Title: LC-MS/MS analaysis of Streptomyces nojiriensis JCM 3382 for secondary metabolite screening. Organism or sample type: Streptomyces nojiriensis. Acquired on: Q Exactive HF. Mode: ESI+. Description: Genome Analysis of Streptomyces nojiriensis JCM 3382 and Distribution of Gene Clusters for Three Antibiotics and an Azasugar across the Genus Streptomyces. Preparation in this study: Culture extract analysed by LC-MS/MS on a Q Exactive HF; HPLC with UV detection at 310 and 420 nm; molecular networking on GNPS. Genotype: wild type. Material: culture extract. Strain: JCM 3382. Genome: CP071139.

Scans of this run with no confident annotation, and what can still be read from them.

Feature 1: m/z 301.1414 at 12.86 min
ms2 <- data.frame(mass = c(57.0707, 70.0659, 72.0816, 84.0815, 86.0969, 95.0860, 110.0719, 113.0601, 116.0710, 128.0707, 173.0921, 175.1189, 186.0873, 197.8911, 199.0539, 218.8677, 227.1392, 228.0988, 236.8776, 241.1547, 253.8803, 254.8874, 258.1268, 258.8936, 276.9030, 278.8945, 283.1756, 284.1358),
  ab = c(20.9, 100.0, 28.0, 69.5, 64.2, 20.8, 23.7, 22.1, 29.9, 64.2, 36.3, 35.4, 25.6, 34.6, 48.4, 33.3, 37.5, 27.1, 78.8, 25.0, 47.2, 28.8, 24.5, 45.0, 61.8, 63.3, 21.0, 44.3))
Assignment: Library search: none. No formula scored well. Fragments with one fitting formula: 173.0921 C7H13N2O3+, 128.0707 C6H10NO2+, 116.0710 C5H10NO2+, 113.0601 C6H9O2+, 110.0719 C5H8N3+, 95.0860 C7H11+, 86.0969 C5H12N+, 84.0815 C5H10N+.

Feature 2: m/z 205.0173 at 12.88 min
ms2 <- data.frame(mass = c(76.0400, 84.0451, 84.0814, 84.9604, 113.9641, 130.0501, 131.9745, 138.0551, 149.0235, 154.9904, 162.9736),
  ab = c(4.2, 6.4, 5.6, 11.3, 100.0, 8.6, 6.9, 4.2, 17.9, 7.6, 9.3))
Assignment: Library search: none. No formula scored well.

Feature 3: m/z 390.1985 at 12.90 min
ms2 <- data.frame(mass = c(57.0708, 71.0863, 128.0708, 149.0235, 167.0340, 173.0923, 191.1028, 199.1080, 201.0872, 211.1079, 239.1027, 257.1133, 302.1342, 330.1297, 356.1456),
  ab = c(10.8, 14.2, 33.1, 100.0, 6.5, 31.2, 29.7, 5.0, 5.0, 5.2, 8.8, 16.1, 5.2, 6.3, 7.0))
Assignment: Tentatively CC(N)C(=O)NC(CCC(=O)NC(CCCC(N)C(=O)O)C(=O)O)C(N)=O or a related isomer (C15H27N5O7, [M+H]+). Class: Carboxylic acids and derivatives.
Possible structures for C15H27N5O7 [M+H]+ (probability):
- CC(N)C(=O)NC(CCC(=O)NC(CCCC(N)C(=O)O)C(=O)O)C(N)=O: 40%
- CC(N)C(=O)NC(CCC(=O)NC(CCCC(N)C(N)=O)C(=O)O)C(=O)O (in silico): 4%
- other: 56%
Fragment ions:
- 57.0708 C4H9+
- 71.0863 C5H11+
- 128.0708 C6H10NO2+
- 149.0235 C8H5O3+
- 167.0340 C8H7O4+
- 173.0923 C7H13N2O3+
- 191.1028 C7H15N2O4+
- 199.1080 C9H15N2O3+
- 201.0872 C8H13N2O4+
- 211.1079 C10H15N2O3+
- 239.1027 C11H15N2O4+
- 257.1133 C11H17N2O5+
- 330.1297 C13H20N3O7+ (C2H8N2 lost)

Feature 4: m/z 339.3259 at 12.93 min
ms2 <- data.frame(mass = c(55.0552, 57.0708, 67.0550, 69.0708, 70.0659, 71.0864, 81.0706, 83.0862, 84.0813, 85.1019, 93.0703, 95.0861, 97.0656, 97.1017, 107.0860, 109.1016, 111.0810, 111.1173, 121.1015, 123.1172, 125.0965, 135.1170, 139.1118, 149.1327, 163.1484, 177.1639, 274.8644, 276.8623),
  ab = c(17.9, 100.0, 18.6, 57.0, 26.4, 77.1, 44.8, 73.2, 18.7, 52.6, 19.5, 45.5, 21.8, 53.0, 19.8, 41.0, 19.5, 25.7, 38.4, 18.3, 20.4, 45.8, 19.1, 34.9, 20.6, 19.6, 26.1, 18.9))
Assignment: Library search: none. No formula scored well. Fragments with one fitting formula: 139.1118 C9H15O+, 135.1170 C10H15+, 125.0965 C8H13O+, 123.1172 C9H15+, 121.1015 C9H13+, 111.1173 C8H15+, 111.0810 C7H11O+, 109.1016 C8H13+, 107.0860 C8H11+, 97.1017 C7H13+, 95.0861 C7H11+, 93.0703 C7H9+, 85.1019 C6H13+, 84.0813 C5H10N+, 81.0706 C6H9+.

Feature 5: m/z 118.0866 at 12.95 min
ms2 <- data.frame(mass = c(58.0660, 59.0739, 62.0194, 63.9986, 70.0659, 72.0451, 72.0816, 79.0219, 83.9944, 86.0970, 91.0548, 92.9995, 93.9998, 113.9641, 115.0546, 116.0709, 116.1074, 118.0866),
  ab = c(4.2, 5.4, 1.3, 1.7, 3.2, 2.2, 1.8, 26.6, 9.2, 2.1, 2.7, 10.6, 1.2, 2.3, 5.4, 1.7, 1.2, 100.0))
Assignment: Tentative composition C5H12NO2+.

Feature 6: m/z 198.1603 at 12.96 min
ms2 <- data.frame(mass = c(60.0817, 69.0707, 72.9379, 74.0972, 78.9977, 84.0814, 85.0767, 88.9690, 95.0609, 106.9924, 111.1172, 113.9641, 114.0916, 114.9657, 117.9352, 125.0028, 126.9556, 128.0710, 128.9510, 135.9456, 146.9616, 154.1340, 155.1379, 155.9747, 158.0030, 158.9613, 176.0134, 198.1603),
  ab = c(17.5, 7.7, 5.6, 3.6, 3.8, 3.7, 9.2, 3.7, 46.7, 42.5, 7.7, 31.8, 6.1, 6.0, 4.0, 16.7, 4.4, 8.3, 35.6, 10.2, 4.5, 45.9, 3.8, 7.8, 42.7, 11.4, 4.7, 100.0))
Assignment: Tentative composition C10H20N3O+. The call may need more than this one scan.

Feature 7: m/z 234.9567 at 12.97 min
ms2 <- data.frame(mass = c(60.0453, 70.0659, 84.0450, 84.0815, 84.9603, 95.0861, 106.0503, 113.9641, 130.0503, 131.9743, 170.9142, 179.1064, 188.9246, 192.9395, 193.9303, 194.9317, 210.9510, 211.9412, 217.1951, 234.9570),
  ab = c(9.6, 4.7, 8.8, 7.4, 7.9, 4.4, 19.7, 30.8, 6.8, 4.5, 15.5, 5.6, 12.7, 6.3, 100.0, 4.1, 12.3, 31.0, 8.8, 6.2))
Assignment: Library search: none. No formula scored well.

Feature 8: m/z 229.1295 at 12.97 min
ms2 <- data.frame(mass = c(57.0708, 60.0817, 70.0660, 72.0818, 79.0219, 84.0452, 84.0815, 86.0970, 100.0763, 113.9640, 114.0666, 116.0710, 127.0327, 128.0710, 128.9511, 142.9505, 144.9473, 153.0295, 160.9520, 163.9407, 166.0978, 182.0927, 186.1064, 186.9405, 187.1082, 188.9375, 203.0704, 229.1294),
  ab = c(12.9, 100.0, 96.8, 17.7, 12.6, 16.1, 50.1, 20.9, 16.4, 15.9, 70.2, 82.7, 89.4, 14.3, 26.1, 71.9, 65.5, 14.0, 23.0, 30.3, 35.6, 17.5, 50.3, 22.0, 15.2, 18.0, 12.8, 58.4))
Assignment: Tentatively CC1NC(=NCCCC(N)C(=O)O)N=C1O (C9H16N4O3, [M+H]+). Class: Carboxylic acids and derivatives.
Possible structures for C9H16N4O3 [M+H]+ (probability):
- CC1NC(=NCCCC(N)C(=O)O)N=C1O: 66%
- Cc1[nH]c(NC(CCCN)C(=O)O)nc1O: 3%
- other: 31%
Fragment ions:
- 57.0708 C4H9+
- 60.0817 C3H10N+
- 70.0660 C4H8N+
- 72.0818 C4H10N+
- 84.0452 C4H6NO+
- 84.0815 C5H10N+
- 86.0970 C5H12N+
- 100.0763 C5H10NO+
- 114.0666 C4H8N3O+
- 116.0710 C5H10NO2+
- 128.0710 C6H10NO2+
- 166.0978 C8H12N3O+ (CH5NO2 lost)
- 182.0927 C8H12N3O2+ (CH5NO lost)
- 229.1294 C9H17N4O3+ precursor

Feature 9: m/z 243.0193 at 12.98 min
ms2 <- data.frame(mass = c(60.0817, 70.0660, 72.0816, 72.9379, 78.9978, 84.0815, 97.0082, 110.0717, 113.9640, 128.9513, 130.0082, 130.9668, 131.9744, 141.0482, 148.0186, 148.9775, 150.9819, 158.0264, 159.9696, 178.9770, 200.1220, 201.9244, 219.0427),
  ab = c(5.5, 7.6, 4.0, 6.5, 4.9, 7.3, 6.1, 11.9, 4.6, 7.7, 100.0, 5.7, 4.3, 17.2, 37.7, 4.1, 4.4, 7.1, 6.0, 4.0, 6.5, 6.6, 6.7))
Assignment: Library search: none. No formula scored well.

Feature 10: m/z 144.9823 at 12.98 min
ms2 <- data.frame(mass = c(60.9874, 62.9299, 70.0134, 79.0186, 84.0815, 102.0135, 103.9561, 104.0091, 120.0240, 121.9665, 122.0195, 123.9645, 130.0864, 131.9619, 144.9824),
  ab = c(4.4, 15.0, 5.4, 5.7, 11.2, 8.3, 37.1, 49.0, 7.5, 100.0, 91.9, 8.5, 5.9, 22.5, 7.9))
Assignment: Probably not a sample metabolite as such: iron adduct ion, FeC3H7NO2+.

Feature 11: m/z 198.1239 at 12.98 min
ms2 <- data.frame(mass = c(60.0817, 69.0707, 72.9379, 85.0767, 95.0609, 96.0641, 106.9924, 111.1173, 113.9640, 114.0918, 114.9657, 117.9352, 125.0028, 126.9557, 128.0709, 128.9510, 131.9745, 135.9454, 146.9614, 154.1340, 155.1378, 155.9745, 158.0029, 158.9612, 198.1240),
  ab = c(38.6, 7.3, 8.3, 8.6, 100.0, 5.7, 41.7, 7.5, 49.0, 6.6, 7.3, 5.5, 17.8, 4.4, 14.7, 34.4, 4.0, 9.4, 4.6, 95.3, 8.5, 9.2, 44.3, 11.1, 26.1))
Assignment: Tentative composition C9H16N3O2+.
Possible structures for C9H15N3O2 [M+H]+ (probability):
- Hercynine, C[N+](C)(C)C(Cc1cnc[nH]1)C(=O)[O-]: 26%
- other: 74%
Fragment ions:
- 60.0817 C3H10N+
- 69.0707 C5H9+
- 85.0767 C4H9N2+
- 95.0609 C5H7N2+
- 111.1173 C8H15+ (CHN3O2 lost)
- 114.0918 C6H12NO+ (C3H4N2O lost)
- 128.0709 C6H10NO2+ (C3H6N2 lost)
- 154.1340 C8H16N3+ (CO2 lost)
- 198.1240 C9H16N3O2+ precursor

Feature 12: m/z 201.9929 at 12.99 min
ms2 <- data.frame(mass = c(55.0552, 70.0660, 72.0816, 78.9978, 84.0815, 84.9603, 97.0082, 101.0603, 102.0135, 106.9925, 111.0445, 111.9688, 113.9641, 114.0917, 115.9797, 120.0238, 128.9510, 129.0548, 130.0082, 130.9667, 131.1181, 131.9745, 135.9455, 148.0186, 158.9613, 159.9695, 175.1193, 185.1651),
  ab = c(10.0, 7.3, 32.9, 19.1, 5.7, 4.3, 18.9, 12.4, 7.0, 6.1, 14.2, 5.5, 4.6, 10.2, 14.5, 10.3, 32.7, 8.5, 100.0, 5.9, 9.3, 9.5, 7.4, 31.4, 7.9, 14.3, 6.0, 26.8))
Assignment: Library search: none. No formula scored well.

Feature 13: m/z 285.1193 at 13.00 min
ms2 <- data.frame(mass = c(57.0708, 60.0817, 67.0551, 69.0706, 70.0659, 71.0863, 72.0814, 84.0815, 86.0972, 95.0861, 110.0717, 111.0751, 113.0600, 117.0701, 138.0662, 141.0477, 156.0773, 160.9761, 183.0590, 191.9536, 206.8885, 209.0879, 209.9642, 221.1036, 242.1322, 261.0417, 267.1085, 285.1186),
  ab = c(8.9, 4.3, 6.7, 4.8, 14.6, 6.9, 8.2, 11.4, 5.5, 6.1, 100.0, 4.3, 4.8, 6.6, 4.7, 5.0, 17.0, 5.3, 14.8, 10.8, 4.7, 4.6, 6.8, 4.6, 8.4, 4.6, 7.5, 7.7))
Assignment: Tentative composition C11H17N4O5+. Class: Carboxylic acids and derivatives.
Possible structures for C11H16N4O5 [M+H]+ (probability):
- Histidylglutamic acid, NC(Cc1c[nH]cn1)C(=O)NC(CCC(=O)O)C(=O)O: 21%
- NC(CCC(=O)NC(Cc1ncc[nH]1)C(=O)O)C(=O)O (in silico): 5%
- gamma-Glu-His, NC(CCC(=O)NC(Cc1cnc[nH]1)C(=O)O)C(=O)O: 4%
- other: 70%
Fragment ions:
- 57.0708 C4H9+
- 60.0817 C3H10N+
- 67.0551 C5H7+
- 69.0706 C5H9+
- 70.0659 C4H8N+
- 71.0863 C5H11+
- 72.0814 C4H10N+
- 84.0815 C5H10N+
- 86.0972 C5H12N+
- 95.0861 C7H11+
- 110.0717 C5H8N3+
- 113.0600 C6H9O2+
- 117.0701 C9H9+
- 138.0662 C6H8N3O+
- 156.0773 C6H10N3O2+
- 209.0879 C5H13N4O5+ (C6H4 lost)
- 221.1036 C10H13N4O2+ (CH2O2 + H2O lost)
- 285.1186 C11H17N4O5+ precursor

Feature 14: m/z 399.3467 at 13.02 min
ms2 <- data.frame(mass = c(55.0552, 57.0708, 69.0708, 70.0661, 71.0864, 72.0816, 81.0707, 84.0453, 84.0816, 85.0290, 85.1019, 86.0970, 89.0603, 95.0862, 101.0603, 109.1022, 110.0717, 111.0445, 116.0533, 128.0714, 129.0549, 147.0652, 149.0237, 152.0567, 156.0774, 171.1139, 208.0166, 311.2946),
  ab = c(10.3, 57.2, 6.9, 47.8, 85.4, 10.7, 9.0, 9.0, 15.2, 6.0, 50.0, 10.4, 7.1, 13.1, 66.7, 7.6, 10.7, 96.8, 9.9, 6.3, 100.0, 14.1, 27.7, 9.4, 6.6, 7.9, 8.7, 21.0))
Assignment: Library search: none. No formula scored well. Fragments with one fitting formula: 156.0774 C6H10N3O2+, 147.0652 C6H11O4+, 129.0549 C6H9O3+, 128.0714 C6H10NO2+, 111.0445 C6H7O2+, 110.0717 C5H8N3+, 101.0603 C5H9O2+, 95.0862 C7H11+, 89.0603 C4H9O2+, 86.0970 C5H12N+, 85.0290 C4H5O2+.

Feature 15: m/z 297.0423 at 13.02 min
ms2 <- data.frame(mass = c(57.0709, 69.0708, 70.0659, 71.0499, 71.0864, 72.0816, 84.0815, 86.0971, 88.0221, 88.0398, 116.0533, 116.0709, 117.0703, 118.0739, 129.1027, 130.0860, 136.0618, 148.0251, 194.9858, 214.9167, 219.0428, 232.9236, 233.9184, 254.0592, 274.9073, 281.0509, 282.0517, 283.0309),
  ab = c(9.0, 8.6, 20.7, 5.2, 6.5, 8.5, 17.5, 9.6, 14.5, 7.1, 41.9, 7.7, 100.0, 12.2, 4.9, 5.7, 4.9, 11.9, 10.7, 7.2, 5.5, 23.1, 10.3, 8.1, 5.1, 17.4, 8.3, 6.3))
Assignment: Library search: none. No formula scored well. Fragments with one fitting formula: 117.0703 C9H9+, 88.0398 C3H6NO2+, 86.0971 C5H12N+.

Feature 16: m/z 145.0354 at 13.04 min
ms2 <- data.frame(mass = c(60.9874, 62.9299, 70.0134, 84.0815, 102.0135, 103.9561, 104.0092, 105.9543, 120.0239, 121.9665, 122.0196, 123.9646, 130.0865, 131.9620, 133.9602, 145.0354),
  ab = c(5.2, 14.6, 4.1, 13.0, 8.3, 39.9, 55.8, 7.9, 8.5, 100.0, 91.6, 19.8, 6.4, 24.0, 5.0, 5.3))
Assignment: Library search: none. No formula scored well.

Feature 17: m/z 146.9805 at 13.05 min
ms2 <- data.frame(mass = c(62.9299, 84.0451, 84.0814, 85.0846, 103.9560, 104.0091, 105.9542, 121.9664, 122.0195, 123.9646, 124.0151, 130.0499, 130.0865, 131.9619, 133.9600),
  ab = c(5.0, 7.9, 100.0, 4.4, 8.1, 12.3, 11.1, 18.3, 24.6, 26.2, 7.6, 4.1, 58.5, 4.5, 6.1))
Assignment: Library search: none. No formula scored well.

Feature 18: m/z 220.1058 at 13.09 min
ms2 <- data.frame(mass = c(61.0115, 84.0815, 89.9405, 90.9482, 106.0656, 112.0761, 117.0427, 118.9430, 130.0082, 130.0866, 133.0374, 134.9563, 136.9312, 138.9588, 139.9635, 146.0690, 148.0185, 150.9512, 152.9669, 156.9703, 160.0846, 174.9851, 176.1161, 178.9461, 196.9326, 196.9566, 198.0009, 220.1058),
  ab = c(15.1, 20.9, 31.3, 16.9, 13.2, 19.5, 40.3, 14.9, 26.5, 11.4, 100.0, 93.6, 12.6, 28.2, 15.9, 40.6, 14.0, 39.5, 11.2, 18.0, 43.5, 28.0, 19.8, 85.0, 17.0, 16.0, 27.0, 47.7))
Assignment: Ion formula C9H15N3NaO2+; adduct and structure open. Another ion of the same compound would help confirm this.

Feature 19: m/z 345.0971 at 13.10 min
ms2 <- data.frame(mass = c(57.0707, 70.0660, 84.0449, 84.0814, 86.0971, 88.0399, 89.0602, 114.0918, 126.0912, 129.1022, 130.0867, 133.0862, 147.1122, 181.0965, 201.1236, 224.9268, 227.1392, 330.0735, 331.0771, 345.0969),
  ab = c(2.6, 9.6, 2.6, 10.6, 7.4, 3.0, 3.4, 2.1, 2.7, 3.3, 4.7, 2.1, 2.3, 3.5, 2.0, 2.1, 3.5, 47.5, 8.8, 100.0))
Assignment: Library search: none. No formula scored well. Fragments with one fitting formula: 130.0867 C6H12NO2+, 129.1022 C6H13N2O+, 89.0602 C4H9O2+, 88.0399 C3H6NO2+, 86.0971 C5H12N+, 84.0814 C5H10N+, 84.0449 C4H6NO+.
